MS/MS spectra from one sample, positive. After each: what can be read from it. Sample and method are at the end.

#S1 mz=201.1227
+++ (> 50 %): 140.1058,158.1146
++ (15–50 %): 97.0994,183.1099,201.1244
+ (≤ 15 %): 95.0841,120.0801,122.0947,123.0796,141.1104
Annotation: Ion formula C9H17N2O3+; adduct and structure open. This scan alone may not settle the call. Retention time: 2.2 min.

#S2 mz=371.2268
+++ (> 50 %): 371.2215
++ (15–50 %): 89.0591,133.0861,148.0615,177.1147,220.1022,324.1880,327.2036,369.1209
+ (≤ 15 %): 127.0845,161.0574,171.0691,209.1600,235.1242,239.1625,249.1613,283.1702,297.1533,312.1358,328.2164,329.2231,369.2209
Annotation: Fragments with one fitting formula: 89.0591 C4H9O2+. Possible markers: 89.0591 (polyethylene glycol unit). Retention time: 2.2 min.

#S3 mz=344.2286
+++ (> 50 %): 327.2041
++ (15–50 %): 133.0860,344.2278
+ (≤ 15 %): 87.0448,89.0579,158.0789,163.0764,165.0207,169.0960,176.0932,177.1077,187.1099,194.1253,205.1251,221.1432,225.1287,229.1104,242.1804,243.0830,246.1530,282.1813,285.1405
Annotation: Best ion formula, uncertain: C14H34NO8+. This scan alone may not settle the call. Retention time: 2.2 min.

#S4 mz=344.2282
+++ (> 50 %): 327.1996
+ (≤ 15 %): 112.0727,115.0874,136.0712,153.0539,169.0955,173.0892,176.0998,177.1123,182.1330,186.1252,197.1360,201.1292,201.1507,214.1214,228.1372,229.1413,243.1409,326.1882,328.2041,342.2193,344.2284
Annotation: Tentatively heptaethylene glycol, OCCOCCOCCOCCOCCOCCOCCO (C14H30O8, [M+NH4]+). This scan alone may not settle the call. Retention time: 2.1 min.
Structure candidates for C14H30O8 [M+NH4]+, most likely first: heptaethylene glycol, OCCOCCOCCOCCOCCOCCOCCO, p=0.56; none of these, p=0.44
Peak assignments: 344.2284 C14H34NO8+ (precursor); 327.1996 C14H31O8+; 229.1413 C12H21O4+; 177.1123 C8H17O4+; 153.0539 C8H9O3+

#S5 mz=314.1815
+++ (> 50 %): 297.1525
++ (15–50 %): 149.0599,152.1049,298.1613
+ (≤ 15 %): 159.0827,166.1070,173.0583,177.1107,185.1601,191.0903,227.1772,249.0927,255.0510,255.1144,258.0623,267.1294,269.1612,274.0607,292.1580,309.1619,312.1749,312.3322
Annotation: Ion C12H28NO8+, likely [M+NH4]+ of C12H24O8; structure open. This scan alone may not settle the call. Retention time: 2.2 min.
Peak assignments: 297.1525 C12H25O8+; 269.1612 C11H25O7+; 177.1107 C8H17O4+; 166.1070 C6H16NO4+; 149.0599 C9H9O2+

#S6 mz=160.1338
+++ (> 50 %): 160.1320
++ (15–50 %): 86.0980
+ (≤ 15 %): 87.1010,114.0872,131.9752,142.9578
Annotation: Best ion formula, uncertain: C8H18NO2+. This scan alone may not settle the call. Retention time: 2.2 min.

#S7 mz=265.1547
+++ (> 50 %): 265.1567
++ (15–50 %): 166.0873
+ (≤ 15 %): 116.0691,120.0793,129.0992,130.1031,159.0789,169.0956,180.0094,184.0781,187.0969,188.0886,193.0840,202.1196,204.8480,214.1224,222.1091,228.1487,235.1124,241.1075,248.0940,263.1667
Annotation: Best ion formula, uncertain: C14H21N2O3+. This scan alone may not settle the call. Retention time: 2.2 min.

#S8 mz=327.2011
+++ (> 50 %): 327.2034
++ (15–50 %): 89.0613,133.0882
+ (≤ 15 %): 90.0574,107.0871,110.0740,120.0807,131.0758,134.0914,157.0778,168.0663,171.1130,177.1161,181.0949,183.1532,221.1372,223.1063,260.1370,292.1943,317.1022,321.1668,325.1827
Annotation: Fragments with one fitting formula: 120.0807 C8H10N+. Possible markers: 120.0807 (phenylalanine immonium). Retention time: 2.2 min.

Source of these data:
Organism or sample type: Homo sapiens
Instrument: maXis
Preparation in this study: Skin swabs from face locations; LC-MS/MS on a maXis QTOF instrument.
Time: day 14, 0 hours after use
Treatment: Colgate facial cleanser
Material: facial skin swab
Dataset: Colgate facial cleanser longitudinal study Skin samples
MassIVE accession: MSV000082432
